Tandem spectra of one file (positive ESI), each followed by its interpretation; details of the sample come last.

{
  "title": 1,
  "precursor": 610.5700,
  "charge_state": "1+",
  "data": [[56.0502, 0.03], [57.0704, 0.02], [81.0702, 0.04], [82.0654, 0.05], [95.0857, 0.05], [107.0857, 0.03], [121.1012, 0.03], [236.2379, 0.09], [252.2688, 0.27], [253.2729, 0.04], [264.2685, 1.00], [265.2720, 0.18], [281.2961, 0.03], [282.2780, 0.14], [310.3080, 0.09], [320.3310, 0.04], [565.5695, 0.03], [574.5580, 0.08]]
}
Small ions: 95.0857 C7H11+, 82.0654 C5H8N+. No formula scored well. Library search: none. It comes off at 370 s.

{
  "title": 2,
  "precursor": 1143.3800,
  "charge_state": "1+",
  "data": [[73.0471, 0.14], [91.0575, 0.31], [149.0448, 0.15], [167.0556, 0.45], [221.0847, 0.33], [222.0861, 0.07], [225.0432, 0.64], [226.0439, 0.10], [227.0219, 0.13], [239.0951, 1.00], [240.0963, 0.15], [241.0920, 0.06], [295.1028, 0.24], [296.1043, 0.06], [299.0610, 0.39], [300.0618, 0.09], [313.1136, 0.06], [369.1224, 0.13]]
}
Likely siloxane background ion. (p = 0.95). It comes off at 394 s.

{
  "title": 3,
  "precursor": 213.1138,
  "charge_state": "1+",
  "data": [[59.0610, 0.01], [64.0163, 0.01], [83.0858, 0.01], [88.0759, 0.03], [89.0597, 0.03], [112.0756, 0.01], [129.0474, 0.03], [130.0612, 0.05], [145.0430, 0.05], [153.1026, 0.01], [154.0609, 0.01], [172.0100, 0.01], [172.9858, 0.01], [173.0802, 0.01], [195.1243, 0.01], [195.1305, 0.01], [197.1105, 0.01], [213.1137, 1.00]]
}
Tentative composition C12H13N4+. This ion alone may not settle the call. It comes off at 387 s.

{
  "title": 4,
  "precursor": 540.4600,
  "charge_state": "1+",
  "data": [[55.0548, 0.16, "C4H7+"], [59.0496, 0.21, "C3H7O+"], [85.0650, 0.30, "C5H9O+"], [95.0855, 0.09, "C7H11+"], [99.0442, 1.00, "C5H7O2+"], [101.0599, 0.42, "C5H9O2+"], [105.0700, 0.13, "C8H9+"], [113.0598, 0.33, "C6H9O2+"], [129.0547, 0.17, "C6H9O3+"], [133.1013, 0.45, "C10H13+"], [147.1169, 0.21, "C11H15+"], [151.1117, 0.14, "C10H15O+"], [157.1013, 0.17, "C12H13+"], [165.1276, 0.10, "C11H17O+"], [175.1119, 0.63, "C12H15O+"], [193.1224, 0.77, "C12H17O2+"], [194.1259, 0.12], [211.1331, 0.78, "C12H19O3+"]]
}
Tentative composition C32H62NO5+. (p = 0.58). It comes off at 372 s.

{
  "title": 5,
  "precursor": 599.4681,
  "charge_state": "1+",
  "data": [[57.0705, 0.05, "C4H9+"], [69.0702, 0.02], [71.0858, 0.06, "C5H11+"], [73.0287, 0.04], [81.0701, 0.20, "C6H9+"], [85.1014, 0.04, "C6H13+"], [89.0598, 0.07], [95.0856, 0.06, "C7H11+"], [107.0491, 0.03], [109.1014, 0.02], [207.1025, 0.05, "C12H15O3+"], [411.3625, 1.00, "C29H47O+"], [412.3665, 0.28]]
}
Likely formula C38H62O5 ([M+H]+, ion C38H63O5+). (p = 0.78). It comes off at 374 s.
Ranked candidates for C38H62O5 [M+H]+: 0.13 CCC(CCC(C)C1CCC2C3C(=O)C=C4CC(OC(=O)CCCCCCCC(=O)O)CCC4(C)C3CCC12C)C(C)C (in silico); 0.06 CCCCCCCCCCCCC=CC12C(=O)OC3(C)OC4(C)OC(=O)C(=CC1CCCCCCCCCCCC)C4C32; 0.81 other

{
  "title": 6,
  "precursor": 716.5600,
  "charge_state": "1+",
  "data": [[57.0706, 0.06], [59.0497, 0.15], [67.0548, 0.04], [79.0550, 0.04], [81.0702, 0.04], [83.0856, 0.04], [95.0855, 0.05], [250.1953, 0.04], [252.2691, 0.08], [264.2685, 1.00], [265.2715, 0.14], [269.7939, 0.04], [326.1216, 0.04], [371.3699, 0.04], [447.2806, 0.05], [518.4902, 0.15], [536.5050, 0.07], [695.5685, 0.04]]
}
Small ions: 95.0855 C7H11+, 59.0497 C3H7O+, 57.0706 C4H9+. No formula scored well. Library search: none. It comes off at 375 s.

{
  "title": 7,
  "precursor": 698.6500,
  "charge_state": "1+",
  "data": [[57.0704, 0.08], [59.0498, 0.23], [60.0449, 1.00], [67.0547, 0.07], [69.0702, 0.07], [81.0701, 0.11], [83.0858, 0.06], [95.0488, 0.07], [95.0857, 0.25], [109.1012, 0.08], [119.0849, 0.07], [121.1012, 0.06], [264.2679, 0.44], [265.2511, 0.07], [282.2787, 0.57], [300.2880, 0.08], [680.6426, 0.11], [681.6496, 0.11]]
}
Neutral losses: H2O to 680.6426. Small ions: 121.1012 C9H13+, 119.0849 C9H11+, 109.1012 C8H13+, 95.0857 C7H11+, 83.0858 C6H11+, 81.0701 C6H9+, 69.0702 C5H9+, 67.0547 C5H7+, 60.0449 C2H6NO+, 59.0498 C3H7O+, 57.0704 C4H9+. No formula scored well. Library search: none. It comes off at 380 s.

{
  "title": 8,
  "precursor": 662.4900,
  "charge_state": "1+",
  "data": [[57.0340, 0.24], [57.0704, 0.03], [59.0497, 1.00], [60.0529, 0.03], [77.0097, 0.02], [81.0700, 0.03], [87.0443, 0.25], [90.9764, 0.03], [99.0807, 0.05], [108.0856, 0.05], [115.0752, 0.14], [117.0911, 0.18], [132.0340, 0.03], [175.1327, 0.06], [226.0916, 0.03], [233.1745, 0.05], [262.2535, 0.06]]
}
Small ions: 99.0807 C6H11O+, 87.0443 C4H7O2+, 59.0497 C3H7O+, 57.0340 C3H5O+. Ranked ion formulas (unconfirmed): C39H69NO5P+ (score 0.28, explains 86%). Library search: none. It comes off at 393 s.

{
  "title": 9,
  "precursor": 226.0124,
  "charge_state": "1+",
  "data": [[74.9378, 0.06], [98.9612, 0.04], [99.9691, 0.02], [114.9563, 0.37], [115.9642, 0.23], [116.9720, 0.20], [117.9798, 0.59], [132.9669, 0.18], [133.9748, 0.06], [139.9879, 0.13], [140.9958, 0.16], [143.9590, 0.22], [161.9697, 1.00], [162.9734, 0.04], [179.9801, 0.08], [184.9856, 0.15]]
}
Likely inorganic or metal-containing ion. (p = 0.80). It comes off at 376 s.

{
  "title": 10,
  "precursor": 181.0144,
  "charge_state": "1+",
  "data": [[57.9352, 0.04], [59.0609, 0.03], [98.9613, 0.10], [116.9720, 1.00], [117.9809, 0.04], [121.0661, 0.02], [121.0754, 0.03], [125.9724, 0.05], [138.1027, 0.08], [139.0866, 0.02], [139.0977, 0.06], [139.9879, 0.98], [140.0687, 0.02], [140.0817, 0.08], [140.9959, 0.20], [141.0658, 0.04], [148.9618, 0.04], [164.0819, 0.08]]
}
Reads as nickel adduct ion (NiC6H9N3+). (p = 0.54). It comes off at 388 s.

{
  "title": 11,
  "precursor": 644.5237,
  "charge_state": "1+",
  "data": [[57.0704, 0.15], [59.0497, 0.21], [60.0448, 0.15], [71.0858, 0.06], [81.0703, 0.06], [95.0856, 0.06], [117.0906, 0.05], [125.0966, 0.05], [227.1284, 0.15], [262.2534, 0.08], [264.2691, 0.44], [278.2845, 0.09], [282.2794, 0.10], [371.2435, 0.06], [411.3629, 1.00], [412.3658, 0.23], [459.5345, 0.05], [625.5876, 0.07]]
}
Tentative composition C38H71NNaO5+. This ion alone may not settle the call. It comes off at 375 s.

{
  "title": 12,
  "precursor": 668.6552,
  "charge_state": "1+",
  "data": [[57.0704, 0.12, "C4H9+"], [60.0449, 1.00, "C2H6NO+"], [71.0859, 0.11, "C5H11+"], [81.0701, 0.12, "C6H9+"], [85.1014, 0.06, "C6H13+"], [95.0858, 0.16, "C7H11+"], [97.1012, 0.09, "C7H13+"], [109.1016, 0.09, "C8H13+"], [252.2681, 0.09, "C17H34N+"], [264.2681, 0.51, "C18H34N+"], [265.2499, 0.08], [282.2788, 0.57, "C18H36NO+"], [283.2827, 0.06], [300.2892, 0.40, "C18H38NO2+"], [318.3005, 0.16, "C18H40NO3+"], [368.3881, 0.18, "C24H50NO+"], [650.6463, 0.40, "C42H84NO3+ (H2O lost)"], [651.6479, 0.19]]
}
Probably Cer 42:0;O3, C42H85NO4, as [M+H]+. (p = 0.72). It comes off at 376 s.

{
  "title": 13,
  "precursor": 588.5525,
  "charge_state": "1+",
  "data": [[57.0705, 0.04], [59.0497, 0.07, "C3H7O+"], [85.1014, 0.03], [283.2627, 1.00, "C18H35O2+"], [284.2661, 0.16], [305.1720, 0.02], [491.8218, 0.02], [588.5565, 0.03, "C35H74NO5+ precursor"]]
}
[M+NH4]+ of C35H70O5; a weak lead is 2-[2-(2-tridecoxyethoxy)ethoxy]ethyl hexadecanoate, CCCCCCCCCCCCCCCC(=O)OCCOCCOCCOCCCCCCCCCCCCC or something close to it. (p = 0.50). It comes off at 381 s.
Ranked candidates for C35H70O5 [M+NH4]+: 0.50 2-[2-(2-tridecoxyethoxy)ethoxy]ethyl hexadecanoate, CCCCCCCCCCCCCCCC(=O)OCCOCCOCCOCCCCCCCCCCCCC; 0.50 other

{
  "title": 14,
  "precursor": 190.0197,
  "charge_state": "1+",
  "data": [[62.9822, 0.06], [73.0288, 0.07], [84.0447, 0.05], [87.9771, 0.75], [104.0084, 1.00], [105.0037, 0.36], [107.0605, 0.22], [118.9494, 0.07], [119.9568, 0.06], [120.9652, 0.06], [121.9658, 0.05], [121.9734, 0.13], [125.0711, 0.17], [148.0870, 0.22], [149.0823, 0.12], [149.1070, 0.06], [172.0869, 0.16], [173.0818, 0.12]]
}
No formula scored well. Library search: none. It comes off at 395 s.

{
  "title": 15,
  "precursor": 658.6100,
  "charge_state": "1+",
  "data": [[57.0705, 0.05, "C4H9+"], [59.0497, 0.19, "C3H7O+"], [71.0859, 0.07, "C5H11+"], [73.0288, 0.05, "C3H5O2+"], [82.8953, 0.04], [85.1010, 0.06, "C6H13+"], [87.0443, 0.04, "C4H7O2+"], [89.0598, 0.09], [115.0752, 0.04, "C6H11O2+"], [249.1095, 0.07], [252.9324, 0.04], [294.0162, 0.05], [309.2789, 0.55, "C20H37O2+"], [501.5280, 0.04], [658.6126, 1.00, "C41H81NNaO3+ precursor"]]
}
Probably Cer 41:1;O2, C41H81NO3, as [M+Na]+. This ion alone may not settle the call. (p = 0.71). It comes off at 383 s.

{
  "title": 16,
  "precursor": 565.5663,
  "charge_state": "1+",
  "data": [[59.0496, 0.22, "C3H7O+"], [64.9778, 0.03], [84.9709, 0.03], [114.9896, 0.04], [159.0428, 0.04], [281.2946, 0.26, "C18H37N2+"], [282.2787, 1.00, "C18H36NO+"], [283.2816, 0.14], [299.3058, 0.20, "C18H39N2O+"], [300.3113, 0.04], [309.3248, 0.37], [310.3088, 0.94], [311.3137, 0.15], [327.3373, 0.22, "C20H43N2O+"], [358.3642, 0.04], [359.3267, 0.04], [507.4979, 0.05], [565.5645, 0.05, "C36H73N2O2+ precursor"]]
}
Likely N-[2-(hexadecanoylamino)ethyl]octadecanamide, CCCCCCCCCCCCCCCCCC(=O)NCCNC(=O)CCCCCCCCCCCCCCC or a close isomer (C36H72N2O2, [M+H]+). This scan alone may not settle the call. (p = 0.70). It comes off at 388 s.
Ranked candidates for C36H72N2O2 [M+H]+: 0.70 N-[2-(hexadecanoylamino)ethyl]octadecanamide, CCCCCCCCCCCCCCCCCC(=O)NCCNC(=O)CCCCCCCCCCCCCCC; 0.30 other

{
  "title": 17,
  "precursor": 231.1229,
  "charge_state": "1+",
  "data": [[83.0606, 0.37, "C4H7N2+"], [104.0083, 0.07], [107.0605, 0.15, "C6H7N2+"], [118.9494, 0.12], [119.9572, 0.10], [120.9653, 0.08], [121.9727, 0.22], [123.9724, 0.07], [144.9891, 0.08], [147.9519, 0.07], [148.0871, 0.27, "C8H10N3+ (C4H5NO lost)"], [149.0707, 0.11, "C8H9N2O+ (C4H6N2 lost)"], [150.0663, 0.72, "C7H8N3O+ (C5H7N lost)"], [165.9626, 0.33], [167.9625, 0.13], [189.1144, 0.09, "C10H13N4+ (C2H2O lost)"], [190.0966, 0.13, "C10H12N3O+ (C2H3N lost)"], [231.1236, 1.00, "C12H15N4O+ precursor"]]
}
Likely formula C12H14N4O ([M+H]+, ion C12H15N4O+). This scan alone may not settle the call. (p = 0.83). It comes off at 382 s.

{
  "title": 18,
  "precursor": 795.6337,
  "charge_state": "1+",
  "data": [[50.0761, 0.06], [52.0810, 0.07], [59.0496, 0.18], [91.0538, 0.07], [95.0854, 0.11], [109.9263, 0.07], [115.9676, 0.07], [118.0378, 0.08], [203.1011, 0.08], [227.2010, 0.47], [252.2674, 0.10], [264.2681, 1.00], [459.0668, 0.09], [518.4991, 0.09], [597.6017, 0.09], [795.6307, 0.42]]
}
Tentative composition C45H88NaO9+. This ion alone may not settle the call. It comes off at 381 s.

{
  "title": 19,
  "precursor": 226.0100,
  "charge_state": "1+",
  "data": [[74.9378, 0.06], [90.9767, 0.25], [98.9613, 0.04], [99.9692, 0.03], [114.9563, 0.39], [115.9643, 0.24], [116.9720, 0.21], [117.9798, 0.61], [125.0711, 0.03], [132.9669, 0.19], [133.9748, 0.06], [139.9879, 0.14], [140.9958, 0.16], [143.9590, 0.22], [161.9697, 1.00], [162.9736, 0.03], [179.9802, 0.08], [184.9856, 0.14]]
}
Likely inorganic or metal-containing ion. (p = 0.80). It comes off at 387 s.

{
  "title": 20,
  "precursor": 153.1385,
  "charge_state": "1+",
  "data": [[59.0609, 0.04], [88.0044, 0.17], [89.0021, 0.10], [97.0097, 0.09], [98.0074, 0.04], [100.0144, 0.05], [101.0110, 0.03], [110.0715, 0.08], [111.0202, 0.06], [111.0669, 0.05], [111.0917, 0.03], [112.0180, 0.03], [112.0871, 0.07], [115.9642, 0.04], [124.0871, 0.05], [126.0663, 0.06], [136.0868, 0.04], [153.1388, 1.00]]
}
Tentative composition C9H17N2+. This scan alone may not settle the call. It comes off at 396 s.

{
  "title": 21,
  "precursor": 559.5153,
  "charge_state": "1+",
  "data": [[59.0497, 0.21, "C3H7O+"], [78.0333, 0.04, "C5H4N+"], [87.0444, 0.05, "C4H7O2+"], [96.0757, 0.04], [102.1047, 0.05], [219.1000, 0.06], [233.1151, 0.18], [481.9181, 0.05], [559.5184, 1.00, "C34H68N2NaO2+ precursor"]]
}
[M+Na]+ of C34H68N2O2; a weak lead is N-[2-(hexadecanoylamino)ethyl]hexadecanamide, CCCCCCCCCCCCCCCC(=O)NCCNC(=O)CCCCCCCCCCCCCCC or something close to it. This ion alone may not settle the call. (p = 0.58). It comes off at 386 s.

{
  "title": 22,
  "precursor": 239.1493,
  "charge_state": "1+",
  "data": [[59.0496, 0.03], [60.0450, 0.03], [69.0701, 0.03], [73.0287, 0.56, "C3H5O2+"], [87.0441, 0.10, "C4H7O2+"], [89.0599, 1.00, "C4H9O2+"], [90.9767, 0.09], [97.1013, 0.04], [105.0335, 0.08, "C7H5O+"], [107.0704, 0.03], [123.0807, 0.03], [133.0860, 0.43, "C6H13O3+"], [134.0894, 0.03], [163.0756, 0.04], [177.1129, 0.04], [180.0382, 0.09], [195.1228, 0.39, "C8H19O5+ (C2H4O lost)"], [223.1178, 0.03]]
}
Likely pentaethylene glycol, OCCOCCOCCOCCOCCO (C10H22O6, [M+H]+). (p = 0.86). It comes off at 397 s.
Ranked candidates for C10H22O6 [M+H]+: 0.86 pentaethylene glycol, OCCOCCOCCOCCOCCO; 0.14 other

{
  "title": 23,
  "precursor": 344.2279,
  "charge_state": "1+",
  "data": [[57.0698, 0.03], [64.0165, 0.02], [89.0598, 1.00, "C4H9O2+"], [90.9765, 0.05], [94.0636, 0.02], [105.0335, 0.72, "C7H5O+"], [106.0367, 0.04], [107.9668, 0.22], [133.0860, 0.56, "C6H13O3+"], [163.0755, 1.00, "C10H11O2+"], [164.0788, 0.15], [177.1119, 0.21, "C8H17O4+"], [193.8837, 0.02], [193.9016, 0.02], [256.7477, 0.03], [327.1996, 0.34], [328.2035, 0.05]]
}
Likely heptaethylene glycol, OCCOCCOCCOCCOCCOCCOCCO (C14H30O8, [M+NH4]+). Likely class: Organooxygen compounds. (p = 0.88). It comes off at 388 s.
Ranked candidates for C14H30O8 [M+NH4]+: 0.88 heptaethylene glycol, OCCOCCOCCOCCOCCOCCOCCO; 0.12 other

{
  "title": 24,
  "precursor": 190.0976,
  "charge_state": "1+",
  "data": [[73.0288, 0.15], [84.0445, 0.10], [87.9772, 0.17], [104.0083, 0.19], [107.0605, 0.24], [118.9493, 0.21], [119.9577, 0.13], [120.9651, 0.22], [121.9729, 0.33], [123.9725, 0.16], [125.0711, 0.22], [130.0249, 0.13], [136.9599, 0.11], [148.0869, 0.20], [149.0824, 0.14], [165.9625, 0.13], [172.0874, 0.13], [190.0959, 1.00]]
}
Neutral losses: H2O to 172.0874, C2H2O to 148.0869. Small ions: 148.0869 C8H10N3+, 107.0605 C6H7N2+, 84.0445 C4H6NO+. No formula scored well. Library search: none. It comes off at 379 s.

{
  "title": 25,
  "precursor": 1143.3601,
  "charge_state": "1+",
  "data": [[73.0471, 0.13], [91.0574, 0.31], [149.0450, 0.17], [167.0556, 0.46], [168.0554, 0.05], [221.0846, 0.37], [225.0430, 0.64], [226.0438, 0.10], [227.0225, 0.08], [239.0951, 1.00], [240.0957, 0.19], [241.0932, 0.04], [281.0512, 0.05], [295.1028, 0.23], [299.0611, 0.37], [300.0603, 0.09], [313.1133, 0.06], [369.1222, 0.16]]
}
Likely siloxane background ion. (p = 0.95). It comes off at 383 s.

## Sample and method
Species: Homo sapiens
Acquired on: Q Exactive
This injection: material: feces; time: day 4; method: C18 reverse phase, positive ESI, Q Exactive; extract: ethanol-water (9:1)
Tags: SEED, untargeted metabolomics, fecal
Repository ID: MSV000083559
